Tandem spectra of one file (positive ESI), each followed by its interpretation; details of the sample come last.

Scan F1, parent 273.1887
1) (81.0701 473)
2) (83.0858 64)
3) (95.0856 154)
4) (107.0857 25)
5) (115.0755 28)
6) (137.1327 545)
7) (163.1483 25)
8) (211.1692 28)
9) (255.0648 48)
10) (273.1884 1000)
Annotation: Formula candidates: C15H29O2S+ (89% of fragment height). Under C15H29O2S+: peaks explained: 211.1692 C13H23O2+, 163.1483 C12H19+, 137.1327 C10H17+, 115.0755 C6H11O2+, 107.0857 C8H11+, 95.0856 C7H11+, 83.0858 C6H11+, 81.0701 C6H9+. Observed at 386 s.

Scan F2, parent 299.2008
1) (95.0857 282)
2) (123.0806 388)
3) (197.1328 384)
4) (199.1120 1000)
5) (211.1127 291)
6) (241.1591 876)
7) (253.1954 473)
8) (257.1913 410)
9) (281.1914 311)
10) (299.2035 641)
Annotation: Mass differences fit H2O to 281.1914, C2H2O to 257.1913, CH2O2 to 253.1954. Formula candidates: C20H27O2+ (76% of fragment height). Under C20H27O2+: fragments: 253.1954 C19H25+, 241.1591 C17H21O+, 211.1127 C15H15O+, 199.1120 C14H15O+, 197.1328 C15H17+, 123.0806 C8H11O+, 95.0857 C7H11+. Observed at 402 s.

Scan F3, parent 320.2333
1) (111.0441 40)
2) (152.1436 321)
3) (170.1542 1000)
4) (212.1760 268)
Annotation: Ion C18H30N3O2+, likely [M+H]+ of C18H29N3O2; structure open. Observed at 474 s.
Assigned peaks: 111.0441 C6H7O2+; 152.1436 C10H18N+; 170.1542 C10H20NO+; 212.1760 C11H22N3O+

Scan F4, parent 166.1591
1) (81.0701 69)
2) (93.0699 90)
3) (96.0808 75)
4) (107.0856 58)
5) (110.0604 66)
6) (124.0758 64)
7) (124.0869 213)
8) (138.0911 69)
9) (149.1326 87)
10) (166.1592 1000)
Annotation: Best ion formula, uncertain: C11H20N+. May be an in-source fragment. Observed at 504 s.

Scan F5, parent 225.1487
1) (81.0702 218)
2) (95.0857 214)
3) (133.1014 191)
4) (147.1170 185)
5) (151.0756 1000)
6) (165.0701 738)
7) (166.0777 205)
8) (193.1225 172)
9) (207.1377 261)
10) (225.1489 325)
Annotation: Ion C13H21O3+, likely [M+H]+ of C13H20O3; structure open. Observed at 581 s.
Assigned peaks: 81.0702 C6H9+; 95.0857 C7H11+; 133.1014 C10H13+; 147.1170 C11H15+; 151.0756 C9H11O2+; 193.1225 C12H17O2+; 207.1377 C13H19O2+; 225.1489 C13H21O3+ precursor

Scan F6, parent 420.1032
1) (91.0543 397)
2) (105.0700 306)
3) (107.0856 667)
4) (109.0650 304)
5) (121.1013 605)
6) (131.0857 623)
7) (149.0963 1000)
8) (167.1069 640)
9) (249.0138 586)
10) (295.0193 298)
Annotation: Fragments with one fitting formula: 167.1069 C10H15O2+, 149.0963 C10H13O+, 131.0857 C10H11+, 121.1013 C9H13+, 109.0650 C7H9O+, 107.0856 C8H11+, 105.0700 C8H9+, 91.0543 C7H7+. Possible markers: 91.0543 (benzyl or tropylium). Formula candidates: C18H18N3O9+ (100% of fragment height). Observed at 617 s.

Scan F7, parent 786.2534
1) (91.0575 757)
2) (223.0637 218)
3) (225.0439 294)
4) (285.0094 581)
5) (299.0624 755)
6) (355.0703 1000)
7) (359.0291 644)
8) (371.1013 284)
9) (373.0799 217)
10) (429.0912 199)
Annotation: Reads as siloxane background ion. Observed at 708 s.

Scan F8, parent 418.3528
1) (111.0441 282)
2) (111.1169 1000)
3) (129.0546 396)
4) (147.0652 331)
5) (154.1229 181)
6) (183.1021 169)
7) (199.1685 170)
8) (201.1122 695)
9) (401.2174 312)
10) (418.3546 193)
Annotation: Best ion formula, uncertain: C23H48NO5+. Observed at 708 s.
Assigned peaks: 111.0441 C6H7O2+; 111.1169 C8H15+; 129.0546 C6H9O3+; 147.0652 C6H11O4+; 154.1229 C9H16NO+; 183.1021 C10H15O3+; 199.1685 C12H23O2+; 201.1122 C10H17O4+; 418.3546 C23H48NO5+ precursor

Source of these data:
Source given for the study: environmental samples
Instrument: Q Exactive
Study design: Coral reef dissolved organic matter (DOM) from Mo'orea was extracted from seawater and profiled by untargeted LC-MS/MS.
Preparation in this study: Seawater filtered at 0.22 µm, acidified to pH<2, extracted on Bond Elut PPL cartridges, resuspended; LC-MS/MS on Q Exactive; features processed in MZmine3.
Material: seawater DOM (PPL extract)
Setting: coral reef, Mo'orea
Method: Q Exactive LC-MS/MS, PPL extract
Dataset: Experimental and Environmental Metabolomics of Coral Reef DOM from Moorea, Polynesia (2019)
